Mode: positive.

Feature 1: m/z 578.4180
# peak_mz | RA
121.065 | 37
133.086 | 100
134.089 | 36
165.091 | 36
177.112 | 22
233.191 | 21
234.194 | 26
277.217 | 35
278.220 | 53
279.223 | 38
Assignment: Not annotated. RT = 825 s

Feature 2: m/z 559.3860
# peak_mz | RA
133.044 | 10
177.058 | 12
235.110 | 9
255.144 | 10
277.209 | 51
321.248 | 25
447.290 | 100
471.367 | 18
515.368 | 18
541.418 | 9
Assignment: Composition C30H55O9+; not identified further. This scan alone may not settle the call. Much of the strong signal is not assigned to this ion. RT = 829 s

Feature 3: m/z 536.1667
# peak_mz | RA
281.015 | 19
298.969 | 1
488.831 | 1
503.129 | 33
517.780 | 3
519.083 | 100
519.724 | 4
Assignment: Likely siloxane background ion. This scan alone may not settle the call. RT = 831 s

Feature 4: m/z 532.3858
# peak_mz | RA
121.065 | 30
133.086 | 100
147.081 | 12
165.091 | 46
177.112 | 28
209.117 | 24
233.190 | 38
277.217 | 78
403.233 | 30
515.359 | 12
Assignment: Peaks explained: 277.217 C18H29O2+, 233.190 C16H25O+, 165.091 C10H13O2+. [M+NH4]+ of C28H50O8; a weak lead is CC(C)(C)CC(C)(C)c1ccc(OCCOCCOCCOCCOCCOCCOCCO)cc1 or something close to it. Likely class: Benzene and substituted derivatives. RT = 832 s.
Possible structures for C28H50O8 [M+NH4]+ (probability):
- 43% CC(C)(C)CC(C)(C)c1ccc(OCCOCCOCCOCCOCCOCCOCCO)cc1
- 57% not listed

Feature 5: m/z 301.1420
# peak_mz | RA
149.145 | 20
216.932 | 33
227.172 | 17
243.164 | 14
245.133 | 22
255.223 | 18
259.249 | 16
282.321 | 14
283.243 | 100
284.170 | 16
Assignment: Best ion formula, uncertain: C16H22NaO4+. This scan alone may not settle the call. RT = 834 s

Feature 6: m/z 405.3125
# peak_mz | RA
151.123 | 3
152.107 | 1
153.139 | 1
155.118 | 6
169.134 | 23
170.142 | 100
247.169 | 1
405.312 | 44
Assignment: Ranked ion formulas (unconfirmed): C24H41N2O3+, score 0.61. Top candidate: [M+H]+ of C24H40N2O3. Assuming C24H41N2O3+: fragment formulas: 169.134 C9H17N2O+, 155.118 C8H15N2O+. RT = 837 s

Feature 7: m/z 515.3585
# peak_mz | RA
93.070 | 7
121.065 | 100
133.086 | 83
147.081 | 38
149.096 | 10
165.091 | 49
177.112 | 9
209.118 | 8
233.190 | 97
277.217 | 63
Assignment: Main product ions: 277.217 C18H29O2+, 233.190 C16H25O+, 165.091 C10H13O2+, 121.065 C8H9O+. [M+H]+ of C28H50O8; a weak lead is CC(C)(C)CC(C)(C)c1ccc(OCCOCCOCCOCCOCCOCCOCCO)cc1 or something close to it. Likely class: Benzene and substituted derivatives. RT = 845 s.
Possible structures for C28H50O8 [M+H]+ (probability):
- 49% CC(C)(C)CC(C)(C)c1ccc(OCCOCCOCCOCCOCCOCCOCCO)cc1
- 3% CCCCCCCCc1ccc(OCCOCCOCCOCCOCCOCCOCCO)cc1
- 48% not listed

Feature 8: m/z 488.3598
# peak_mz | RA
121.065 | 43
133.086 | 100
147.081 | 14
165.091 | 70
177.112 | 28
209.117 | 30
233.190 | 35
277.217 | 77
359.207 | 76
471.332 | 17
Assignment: [M+NH4]+ of C26H46O7; a weak lead is CC(C)(C)CC(C)(C)c1ccc(OCCOCCOCCOCCOCCOCCO)cc1 or something close to it. Likely class: Benzene and substituted derivatives. RT = 849 s.
Possible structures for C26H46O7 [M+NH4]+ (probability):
- 42% CC(C)(C)CC(C)(C)c1ccc(OCCOCCOCCOCCOCCOCCO)cc1
- 58% not listed

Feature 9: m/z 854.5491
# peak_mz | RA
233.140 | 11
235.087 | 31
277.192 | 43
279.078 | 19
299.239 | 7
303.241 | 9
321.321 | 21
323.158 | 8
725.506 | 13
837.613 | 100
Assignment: Composition C42H80NO16+; not identified further. This scan alone may not settle the call. Much of the strong signal is not assigned to this ion. RT = 852 s

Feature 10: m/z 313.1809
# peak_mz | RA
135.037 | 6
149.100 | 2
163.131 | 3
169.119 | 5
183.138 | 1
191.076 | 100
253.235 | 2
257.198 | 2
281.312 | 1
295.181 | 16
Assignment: Composition C20H25O3+; not identified further. This scan alone may not settle the call. Much of the strong signal is not assigned to this ion. RT = 854 s

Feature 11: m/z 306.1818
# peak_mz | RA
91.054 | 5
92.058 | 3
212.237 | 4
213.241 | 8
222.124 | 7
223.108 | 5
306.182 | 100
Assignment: Best ion formula, uncertain: C16H24N3O3+. This scan alone may not settle the call. RT = 857 s

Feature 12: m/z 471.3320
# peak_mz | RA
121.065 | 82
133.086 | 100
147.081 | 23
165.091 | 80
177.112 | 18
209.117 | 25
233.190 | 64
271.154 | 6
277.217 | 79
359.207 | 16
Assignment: Assigned ions: 277.217 C18H29O2+, 233.190 C16H25O+, 165.091 C10H13O2+, 121.065 C8H9O+. [M+H]+ of C26H46O7; a weak lead is CC(C)(C)CC(C)(C)c1ccc(OCCOCCOCCOCCOCCOCCO)cc1 or something close to it. Likely class: Benzene and substituted derivatives. RT = 858 s.
Possible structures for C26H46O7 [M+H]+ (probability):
- 48% CC(C)(C)CC(C)(C)c1ccc(OCCOCCOCCOCCOCCOCCO)cc1
- 52% not listed

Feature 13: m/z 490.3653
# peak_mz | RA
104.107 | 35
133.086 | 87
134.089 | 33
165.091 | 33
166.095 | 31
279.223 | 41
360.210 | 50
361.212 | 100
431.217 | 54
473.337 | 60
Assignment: Neutral losses: NH3 to 473.337. By mass alone: 104.107 C5H14NO+. RT = 860 s

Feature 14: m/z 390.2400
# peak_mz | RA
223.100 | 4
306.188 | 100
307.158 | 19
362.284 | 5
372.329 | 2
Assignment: Ranked ion formulas (unconfirmed): C26H32NO2+, score 0.10. RT = 863 s

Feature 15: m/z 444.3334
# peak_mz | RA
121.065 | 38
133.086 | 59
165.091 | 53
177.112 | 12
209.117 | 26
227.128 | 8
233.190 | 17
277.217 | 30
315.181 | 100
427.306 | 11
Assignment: Main product ions: 315.181 C16H27O6+, 165.091 C10H13O2+, 121.065 C8H9O+. Tentatively CC(C)(C)CC(C)(C)c1ccc(OCCOCCOCCOCCOCCO)cc1 (C24H42O6, [M+NH4]+). Likely class: Benzene and substituted derivatives. RT = 863 s.
Possible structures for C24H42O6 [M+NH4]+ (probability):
- 58% CC(C)(C)CC(C)(C)c1ccc(OCCOCCOCCOCCOCCO)cc1
- 4% CCCCCC(C)(C)c1ccc(OCCOCCOCCOCCOCCO)cc1
- 38% not listed

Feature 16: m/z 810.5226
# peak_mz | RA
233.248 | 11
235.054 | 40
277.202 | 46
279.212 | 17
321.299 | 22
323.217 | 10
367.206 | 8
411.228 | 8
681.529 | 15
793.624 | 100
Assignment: Composition C40H76NO15+; not identified further. This scan alone may not settle the call. Much of the strong signal is not assigned to this ion. RT = 865 s

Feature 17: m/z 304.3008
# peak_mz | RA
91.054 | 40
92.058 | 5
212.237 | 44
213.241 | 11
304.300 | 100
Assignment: Fragment formulas: 212.237 C14H30N+, 91.054 C7H7+. [M]+ of C21H38N; a weak lead is Benzododecinium, CCCCCCCCCCCC[N+](C)(C)Cc1ccccc1 or something close to it. RT = 865 s.
Possible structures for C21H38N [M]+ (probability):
- 62% Benzododecinium, CCCCCCCCCCCC[N+](C)(C)Cc1ccccc1
- 38% not listed

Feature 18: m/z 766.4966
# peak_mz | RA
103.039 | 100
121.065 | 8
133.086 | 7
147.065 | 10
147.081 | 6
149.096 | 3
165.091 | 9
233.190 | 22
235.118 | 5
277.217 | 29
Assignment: Fragments: 277.217 C18H29O2+, 103.039 C4H7O3+. [M+NH4]+ of C38H68O14; a weak lead is CCCCCCCCc1ccc(OCCOCCOCCOCCOCCOCCOCCOCCOCCOCCOCCOCC(=O)O)cc1 or something close to it. RT = 871 s.
Possible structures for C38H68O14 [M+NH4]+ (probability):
- 20% CCCCCCCCc1ccc(OCCOCCOCCOCCOCCOCCOCCOCCOCCOCCOCCOCC(=O)O)cc1
- 13% CC(C)(C)CC(C)(C)c1ccc(OCCOCCOCCOCCOCCOCCOCCOCCOCCOCCOCCOCC(=O)O)cc1 (in silico)
- 67% not listed

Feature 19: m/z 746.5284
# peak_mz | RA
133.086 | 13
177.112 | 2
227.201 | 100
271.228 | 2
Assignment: Assigned ions: 227.201 C14H27O2+, 133.086 C6H13O3+. [M+NH4]+ of C36H72O14; a weak lead is CCCCCCCCCCCC(=O)OCCOCCOCCOCCOCCOCCOCCOCCOCCOCCOCCOCCO or something close to it. Likely class: Fatty Acyls. RT = 875 s.
Possible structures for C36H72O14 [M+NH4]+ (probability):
- 40% CCCCCCCCCCCC(=O)OCCOCCOCCOCCOCCOCCOCCOCCOCCOCCOCCOCCO
- 60% not listed

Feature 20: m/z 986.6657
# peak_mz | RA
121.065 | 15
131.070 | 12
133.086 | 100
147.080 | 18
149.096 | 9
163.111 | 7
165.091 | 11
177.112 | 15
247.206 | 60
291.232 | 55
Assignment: Main product ions: 247.206 C17H27O+, 133.086 C6H13O3+. [M+NH4]+ of C49H92O18; a weak lead is CCCCCCCCCc1ccc(OCCOCCOCCOCCOCCOCCOCCOCCOCCOCCOCCOCCOCCOCCOCCOCCOCCO)cc1 or something close to it. RT = 878 s.
Possible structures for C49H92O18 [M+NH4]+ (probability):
- 36% CCCCCCCCCc1ccc(OCCOCCOCCOCCOCCOCCOCCOCCOCCOCCOCCOCCOCCOCCOCCOCCOCCO)cc1
- 64% not listed

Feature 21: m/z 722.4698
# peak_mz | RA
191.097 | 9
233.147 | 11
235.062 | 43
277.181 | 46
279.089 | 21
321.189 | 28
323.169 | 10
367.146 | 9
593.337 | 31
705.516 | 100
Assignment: Composition C36H68NO13+; not identified further. This scan alone may not settle the call. RT = 887 s

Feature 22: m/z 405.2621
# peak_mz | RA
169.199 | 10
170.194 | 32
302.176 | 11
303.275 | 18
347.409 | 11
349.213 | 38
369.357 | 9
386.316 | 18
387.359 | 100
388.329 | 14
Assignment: Composition C22H38NaO5+; not identified further. Another ion of the same compound would help confirm this. RT = 895 s

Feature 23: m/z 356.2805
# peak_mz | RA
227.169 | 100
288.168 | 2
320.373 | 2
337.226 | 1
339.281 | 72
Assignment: Composition C20H38NO4+; not identified further. This scan alone may not settle the call. Much of the strong signal is not assigned to this ion. RT = 896 s

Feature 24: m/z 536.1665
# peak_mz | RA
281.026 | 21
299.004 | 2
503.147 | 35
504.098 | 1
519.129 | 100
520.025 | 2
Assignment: Likely siloxane background ion. This scan alone may not settle the call. RT = 897 s

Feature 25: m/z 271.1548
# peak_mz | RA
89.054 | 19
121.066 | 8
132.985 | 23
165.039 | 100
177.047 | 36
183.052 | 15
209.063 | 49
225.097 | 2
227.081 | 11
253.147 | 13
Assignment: Composition C14H23O5+; not identified further. This scan alone may not settle the call. Much of the strong signal is not assigned to this ion. RT = 900 s

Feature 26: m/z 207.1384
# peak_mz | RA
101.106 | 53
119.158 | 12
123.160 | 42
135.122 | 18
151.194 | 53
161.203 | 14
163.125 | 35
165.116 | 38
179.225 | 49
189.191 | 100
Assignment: Composition C13H19O2+; not identified further. This scan alone may not settle the call. Much of the strong signal is not assigned to this ion. RT = 908 s

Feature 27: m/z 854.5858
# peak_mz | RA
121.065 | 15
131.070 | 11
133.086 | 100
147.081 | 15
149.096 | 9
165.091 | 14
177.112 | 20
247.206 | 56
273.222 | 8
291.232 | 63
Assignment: [M+NH4]+ of C43H80O15; a weak lead is CCCCCCCCCc1ccc(OCCOCCOCCOCCOCCOCCOCCOCCOCCOCCOCCOCCOCCOCCO)cc1 or something close to it. RT = 909 s.
Possible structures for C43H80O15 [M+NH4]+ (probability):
- 15% CCCCCCCCCc1ccc(OCCOCCOCCOCCOCCOCCOCCOCCOCCOCCOCCOCCOCCOCCO)cc1
- 4% CCC(C)CCC(CC)c1ccc(OCCOCCOCCOCCOCCOCCOCCOCCOCCOCCOCCOCCOCCOCCO)cc1
- 3% CCCCCCC(C)(C)c1ccc(OCCOCCOCCOCCOCCOCCOCCOCCOCCOCCOCCOCCOCCOCCO)cc1
- 78% not listed

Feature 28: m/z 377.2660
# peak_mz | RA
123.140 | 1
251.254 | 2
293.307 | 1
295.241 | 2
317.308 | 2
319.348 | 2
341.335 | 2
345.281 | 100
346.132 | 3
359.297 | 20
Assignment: Ranked ion formulas (unconfirmed): C23H37O4+, score 0.12. RT = 911 s

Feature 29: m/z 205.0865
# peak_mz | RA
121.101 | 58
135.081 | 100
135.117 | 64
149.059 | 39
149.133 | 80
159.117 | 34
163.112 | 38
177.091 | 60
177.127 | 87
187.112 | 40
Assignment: Peaks explained: 177.091 C11H13O2+, 135.081 C9H11O+, 121.101 C9H13+. Composition C12H13O3+; not identified further. RT = 912 s

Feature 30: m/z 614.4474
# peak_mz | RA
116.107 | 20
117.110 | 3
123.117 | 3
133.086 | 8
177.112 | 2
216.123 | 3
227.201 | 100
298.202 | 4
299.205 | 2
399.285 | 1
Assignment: Assigned ions: 227.201 C14H27O2+, 133.086 C6H13O3+. [M+NH4]+ of C30H60O11; a weak lead is CCCCCCCCCCCC(=O)OCCOCCOCCOCCOCCOCCOCCOCCOCCO or something close to it. Likely class: Fatty Acyls. RT = 913 s.
Possible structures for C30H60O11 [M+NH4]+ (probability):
- 57% CCCCCCCCCCCC(=O)OCCOCCOCCOCCOCCOCCOCCOCCOCCO
- 43% not listed

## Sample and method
Organism: Homo sapiens
Instrument: LTQ Orbitrap Velos
Treatment: mock infection (control)
Material: primary lung fibroblasts
Time: 24 h
Method: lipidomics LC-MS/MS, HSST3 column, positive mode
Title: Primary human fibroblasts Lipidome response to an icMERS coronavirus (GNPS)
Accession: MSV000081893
